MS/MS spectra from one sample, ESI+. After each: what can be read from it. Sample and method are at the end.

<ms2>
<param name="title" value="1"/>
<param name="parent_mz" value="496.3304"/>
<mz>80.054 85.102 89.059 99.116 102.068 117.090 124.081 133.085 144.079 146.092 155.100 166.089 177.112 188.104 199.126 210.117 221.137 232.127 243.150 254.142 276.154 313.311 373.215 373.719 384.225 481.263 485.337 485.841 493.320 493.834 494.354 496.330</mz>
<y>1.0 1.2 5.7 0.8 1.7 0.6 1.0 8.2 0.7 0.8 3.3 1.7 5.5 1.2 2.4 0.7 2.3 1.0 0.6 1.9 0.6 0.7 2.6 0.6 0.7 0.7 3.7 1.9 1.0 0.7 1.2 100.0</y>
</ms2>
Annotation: By mass alone: 146.092 C5H12N3O2+, 89.059 C4H9O2+, 85.102 C6H13+. Often a marker: 89.059 (polyethylene glycol unit); isomers are possible. It comes off at 7.5 min.

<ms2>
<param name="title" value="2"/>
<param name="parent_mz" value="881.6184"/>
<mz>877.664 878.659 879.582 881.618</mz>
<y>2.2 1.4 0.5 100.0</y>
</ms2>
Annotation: Ion formula probably C44H90NaO15+. This ion alone may not settle the call. It comes off at 7.6 min.

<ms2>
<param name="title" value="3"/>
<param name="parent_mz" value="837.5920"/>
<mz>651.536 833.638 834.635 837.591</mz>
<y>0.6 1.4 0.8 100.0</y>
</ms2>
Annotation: Ion formula probably C42H86NaO14+. This ion alone may not settle the call. It comes off at 7.6 min.

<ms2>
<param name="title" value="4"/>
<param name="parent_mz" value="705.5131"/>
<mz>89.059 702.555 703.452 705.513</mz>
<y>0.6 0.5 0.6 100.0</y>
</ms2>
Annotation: Ion formula probably C36H74NaO11+. This ion alone may not settle the call. It comes off at 7.7 min.

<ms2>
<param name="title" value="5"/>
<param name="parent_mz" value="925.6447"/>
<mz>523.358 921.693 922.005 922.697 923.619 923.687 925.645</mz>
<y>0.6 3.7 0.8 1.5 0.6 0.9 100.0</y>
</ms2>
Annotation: Ion formula probably C46H94NaO16+. This ion alone may not settle the call. It comes off at 7.5 min.

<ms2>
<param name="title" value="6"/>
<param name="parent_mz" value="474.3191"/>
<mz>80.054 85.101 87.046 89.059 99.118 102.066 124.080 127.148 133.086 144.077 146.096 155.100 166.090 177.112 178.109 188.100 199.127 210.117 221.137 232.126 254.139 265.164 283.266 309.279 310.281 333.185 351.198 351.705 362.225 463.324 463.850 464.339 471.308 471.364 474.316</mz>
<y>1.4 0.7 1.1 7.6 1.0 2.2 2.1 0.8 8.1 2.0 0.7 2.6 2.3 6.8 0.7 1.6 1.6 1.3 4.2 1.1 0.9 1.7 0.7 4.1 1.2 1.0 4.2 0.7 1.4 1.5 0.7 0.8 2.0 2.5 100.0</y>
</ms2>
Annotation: By mass alone: 146.096 C10H12N+, 133.086 C6H13O3+, 127.148 C9H19+, 89.059 C4H9O2+, 85.101 C6H13+. Often a marker: 133.086 (polyethylene glycol unit), 89.059 (polyethylene glycol unit); isomers are possible. It comes off at 7.5 min.

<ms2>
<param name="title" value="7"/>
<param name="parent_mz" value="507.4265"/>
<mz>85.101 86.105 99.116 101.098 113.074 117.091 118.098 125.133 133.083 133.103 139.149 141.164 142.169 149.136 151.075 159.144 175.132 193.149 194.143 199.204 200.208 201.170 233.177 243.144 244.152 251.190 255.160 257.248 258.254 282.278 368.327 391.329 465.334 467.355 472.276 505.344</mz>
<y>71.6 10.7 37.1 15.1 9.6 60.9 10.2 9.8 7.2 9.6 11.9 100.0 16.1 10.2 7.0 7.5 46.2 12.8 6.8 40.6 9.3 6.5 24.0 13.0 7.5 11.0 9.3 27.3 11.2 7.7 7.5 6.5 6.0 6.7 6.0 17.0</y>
<ion>"C6H13+" "" "" "" "" "C6H13O2+" "" "C9H17+" "" "" "" "C10H21+" "" "" "C9H11O2+" "" "C9H19O3+" "" "" "" "" "" "" "" "" "" "" "" "" "" "" "" "" "" "" ""</ion>
</ms2>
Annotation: Likely formula C28H58O7 ([M+H]+, ion C28H59O7+). (p = 0.79). It comes off at 7.6 min.
Ranked candidates for C28H58O7 [M+H]+: CCCCCCCCCCOCC(C)OCC(C)OCC(C)OCC(C)OCC(C)OCC(C)O (in silico) 0.13 | not listed 0.87

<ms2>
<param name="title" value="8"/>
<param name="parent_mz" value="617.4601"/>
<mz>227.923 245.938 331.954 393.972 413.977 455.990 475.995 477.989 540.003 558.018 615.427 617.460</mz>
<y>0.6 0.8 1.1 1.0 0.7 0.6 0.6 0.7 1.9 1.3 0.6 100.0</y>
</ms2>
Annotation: Ion formula C32H66NaO9+; adduct and structure open. This ion alone may not settle the call. It comes off at 7.7 min.

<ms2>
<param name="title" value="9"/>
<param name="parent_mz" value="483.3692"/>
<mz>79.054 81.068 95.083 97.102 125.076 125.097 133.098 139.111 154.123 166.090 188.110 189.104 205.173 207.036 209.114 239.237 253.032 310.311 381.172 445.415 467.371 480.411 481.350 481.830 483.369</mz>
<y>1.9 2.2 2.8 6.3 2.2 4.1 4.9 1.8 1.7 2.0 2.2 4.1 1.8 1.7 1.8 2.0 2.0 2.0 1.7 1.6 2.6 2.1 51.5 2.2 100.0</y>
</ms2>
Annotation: Ion formula probably C28H51O6+. A better scan would help confirm this. It comes off at 7.6 min.

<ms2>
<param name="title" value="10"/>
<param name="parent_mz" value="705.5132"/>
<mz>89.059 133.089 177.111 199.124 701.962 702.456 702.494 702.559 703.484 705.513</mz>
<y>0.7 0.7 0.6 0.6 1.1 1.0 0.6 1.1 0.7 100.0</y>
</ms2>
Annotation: Ion formula probably C36H74NaO11+. This ion alone may not settle the call. It comes off at 7.6 min.

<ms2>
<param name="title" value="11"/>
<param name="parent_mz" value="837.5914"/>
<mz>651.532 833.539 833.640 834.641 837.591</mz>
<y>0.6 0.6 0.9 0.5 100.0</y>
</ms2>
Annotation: Ion formula probably C42H86NaO14+. This ion alone may not settle the call. It comes off at 7.6 min.

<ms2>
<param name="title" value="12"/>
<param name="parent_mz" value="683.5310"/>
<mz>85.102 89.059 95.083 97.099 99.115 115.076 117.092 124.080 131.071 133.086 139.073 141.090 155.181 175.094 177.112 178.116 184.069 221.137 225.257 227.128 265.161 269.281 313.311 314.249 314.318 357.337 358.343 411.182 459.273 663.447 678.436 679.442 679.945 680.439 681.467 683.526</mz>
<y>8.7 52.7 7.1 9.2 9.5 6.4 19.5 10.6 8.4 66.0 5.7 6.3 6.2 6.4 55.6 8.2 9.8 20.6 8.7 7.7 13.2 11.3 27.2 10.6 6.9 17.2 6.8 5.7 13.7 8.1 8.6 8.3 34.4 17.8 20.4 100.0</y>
<ion>"" "C4H9O2+" "" "" "" "C6H11O2+" "C6H13O2+" "" "" "C6H13O3+" "" "" "" "" "C8H17O4+" "" "" "C10H21O5+" "C16H33+" "C12H19O4+" "" "" "C20H41O2+" "" "" "C22H45O3+" "" "" "" "" "" "" "" "" "" "C36H75O11+ precursor"</ion>
</ms2>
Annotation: Ion formula probably C36H75O11+. A better scan would help confirm this. (p = 0.73). It comes off at 7.7 min.
Ranked candidates for C36H74O11 [M+H]+: CCCCCCCCCCCCCCCCOCCOCCOCCOCCOCCOCCOCCOCCOCCOCCO 0.24 | not listed 0.76

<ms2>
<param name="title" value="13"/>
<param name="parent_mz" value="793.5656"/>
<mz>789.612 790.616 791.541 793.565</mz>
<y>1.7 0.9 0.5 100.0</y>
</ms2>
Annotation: Ion formula probably C40H82NaO13+. This ion alone may not settle the call. It comes off at 7.6 min.

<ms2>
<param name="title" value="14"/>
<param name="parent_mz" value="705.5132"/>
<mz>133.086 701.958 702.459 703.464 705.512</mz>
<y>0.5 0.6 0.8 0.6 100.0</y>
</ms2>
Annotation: Ion formula probably C36H74NaO11+. This ion alone may not settle the call. It comes off at 7.6 min.

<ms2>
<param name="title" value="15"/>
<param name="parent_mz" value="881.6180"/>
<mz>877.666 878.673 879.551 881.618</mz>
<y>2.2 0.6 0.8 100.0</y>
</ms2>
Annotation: Ion formula probably C44H90NaO15+. This ion alone may not settle the call. It comes off at 7.6 min.

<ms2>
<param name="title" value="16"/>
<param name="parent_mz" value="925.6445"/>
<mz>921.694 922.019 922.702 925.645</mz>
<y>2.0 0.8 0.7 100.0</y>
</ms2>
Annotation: Ion formula probably C46H94NaO16+. This ion alone may not settle the call. It comes off at 7.6 min.
